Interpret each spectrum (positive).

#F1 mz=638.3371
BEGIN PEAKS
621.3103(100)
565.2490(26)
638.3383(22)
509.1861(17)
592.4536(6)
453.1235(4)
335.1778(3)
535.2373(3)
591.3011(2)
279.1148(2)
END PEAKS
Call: Best ion formula, uncertain: C33H54NO7P2+. Confidence 0.59. tR 4.9 min.
Assigned peaks: 638.3383 precursor; 621.3103 C33H51O7P2+; 565.2490 C29H43O7P2+; 509.1861 C25H35O7P2+
Possible structures for C33H50O7P2 [M+NH4]+ (probability): 0.39 CC(C)(C)c1ccc(OP2OCC3(CO2)COP(=O)(Oc2ccc(C(C)(C)C)cc2C(C)(C)C)OC3)c(C(C)(C)C)c1; 0.61 none of these

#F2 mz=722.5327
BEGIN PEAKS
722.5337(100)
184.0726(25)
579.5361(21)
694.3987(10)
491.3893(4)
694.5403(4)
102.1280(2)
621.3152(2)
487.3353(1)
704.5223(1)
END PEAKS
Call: Tentatively the lipid PS O-32:0 (C38H76NO9P, [M+H]+). Confidence 0.51. tR 5.0 min.
Assigned peaks: 722.5337 precursor; 694.5403 C37H77NO8P+; 579.5361 C37H71O4+; 487.3353 C23H52O8P+; 184.0726 C5H15NO4P+; 102.1280 C6H16N+

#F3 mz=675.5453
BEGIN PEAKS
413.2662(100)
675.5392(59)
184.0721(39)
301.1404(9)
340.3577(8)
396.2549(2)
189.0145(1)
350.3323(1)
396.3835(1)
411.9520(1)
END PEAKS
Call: Composition C37H76N2O6P+; not identified further. Much of the strong signal is not assigned to this ion. tR 5.1 min.

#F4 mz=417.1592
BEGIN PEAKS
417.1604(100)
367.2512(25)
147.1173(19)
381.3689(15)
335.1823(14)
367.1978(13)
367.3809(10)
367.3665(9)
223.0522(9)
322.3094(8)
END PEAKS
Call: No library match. Formula: undetermined. Low-mass fragments fit 147.1173 C11H15+. tR 5.1 min.

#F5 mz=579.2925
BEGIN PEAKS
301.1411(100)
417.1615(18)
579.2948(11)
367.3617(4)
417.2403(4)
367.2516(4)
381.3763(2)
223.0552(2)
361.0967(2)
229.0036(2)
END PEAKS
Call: Best ion formula, uncertain: C32H44NaO8+. Confidence 0.70. tR 5.1 min.
Assigned peaks: 579.2948 precursor; 417.2403 C26H34NaO3+

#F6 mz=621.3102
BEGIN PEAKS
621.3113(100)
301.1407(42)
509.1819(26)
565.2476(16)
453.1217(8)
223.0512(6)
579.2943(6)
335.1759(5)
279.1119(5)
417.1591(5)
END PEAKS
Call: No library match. Candidate ion formulas, none certain: C27H50NaO14+ 0.13. Precursor loses C4H8 to 565.2476. tR 5.1 min.

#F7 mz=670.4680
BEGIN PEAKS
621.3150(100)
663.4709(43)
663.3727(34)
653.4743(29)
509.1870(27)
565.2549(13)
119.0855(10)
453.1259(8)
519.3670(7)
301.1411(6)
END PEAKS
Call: Best ion formula, uncertain: C40H64NO7+. This scan alone may not settle the call. Much of the strong signal is not assigned to this ion. tR 5.1 min.

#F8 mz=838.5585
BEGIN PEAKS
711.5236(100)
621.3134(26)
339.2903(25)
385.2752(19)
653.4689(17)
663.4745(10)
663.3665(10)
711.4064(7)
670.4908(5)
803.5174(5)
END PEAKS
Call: Best ion formula, uncertain: C46H81NO10P+. tR 5.1 min.

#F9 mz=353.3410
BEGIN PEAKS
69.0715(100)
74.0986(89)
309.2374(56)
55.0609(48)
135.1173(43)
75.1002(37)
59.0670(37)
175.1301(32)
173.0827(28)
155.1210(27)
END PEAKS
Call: Best ion formula, uncertain: C23H45O2+. tR 5.1 min.

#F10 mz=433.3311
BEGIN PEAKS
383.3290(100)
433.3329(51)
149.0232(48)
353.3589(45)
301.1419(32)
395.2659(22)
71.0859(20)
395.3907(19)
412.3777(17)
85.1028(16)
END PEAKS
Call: Likely formula C27H44O4 ([M+H]+, ion C27H45O4+). tR 5.2 min.

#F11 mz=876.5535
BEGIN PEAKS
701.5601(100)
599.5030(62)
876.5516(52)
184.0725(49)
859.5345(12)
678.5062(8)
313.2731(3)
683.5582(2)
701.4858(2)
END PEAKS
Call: Best ion formula, uncertain: C45H83NO13P+. This scan alone may not settle the call. Confidence 0.65. tR 5.2 min.
Assigned peaks: 876.5516 precursor; 859.5345 C45H80O13P+; 701.5601 C44H78O4P+; 599.5030 C39H67O4+; 184.0725 C5H15NO4P+

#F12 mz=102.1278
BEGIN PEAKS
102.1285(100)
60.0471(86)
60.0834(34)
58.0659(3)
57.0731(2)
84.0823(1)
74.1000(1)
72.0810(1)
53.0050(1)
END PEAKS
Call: Best ion formula, uncertain: C6H16N+. tR 5.2 min.

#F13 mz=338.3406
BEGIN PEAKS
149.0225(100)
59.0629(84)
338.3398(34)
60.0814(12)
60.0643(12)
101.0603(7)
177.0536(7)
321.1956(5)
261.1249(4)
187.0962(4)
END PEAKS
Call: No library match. Formula: undetermined. Low-mass fragments fit 101.0603 C5H9O2+, 60.0814 C3H10N+. tR 5.2 min.

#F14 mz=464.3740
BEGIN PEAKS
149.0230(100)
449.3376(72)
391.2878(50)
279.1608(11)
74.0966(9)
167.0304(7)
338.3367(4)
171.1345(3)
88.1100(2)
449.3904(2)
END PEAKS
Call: Best ion formula, uncertain: C28H50NO4+. This ion alone may not settle the call. tR 5.2 min.

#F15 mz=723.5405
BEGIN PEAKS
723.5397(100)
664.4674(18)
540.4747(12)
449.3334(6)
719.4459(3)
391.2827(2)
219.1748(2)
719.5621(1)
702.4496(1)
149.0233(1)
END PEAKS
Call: Likely formula C39H77N2O6P ([M+Na]+, ion C39H77N2NaO6P+). Likely class: Sphingolipids. Confidence 0.92. tR 5.2 min.
Assigned peaks: 723.5397 precursor; 664.4674 C36H68NNaO6P+; 219.1748 C15H23O+

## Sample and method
Organism: Mus musculus
Material: retinal tissue
Time: 1 year old
Method: QTOF positive mode
Genotype: ABCA1/ABCG1 double knockout, macrophage specific (LysM Cre)
Sex: female
Dataset: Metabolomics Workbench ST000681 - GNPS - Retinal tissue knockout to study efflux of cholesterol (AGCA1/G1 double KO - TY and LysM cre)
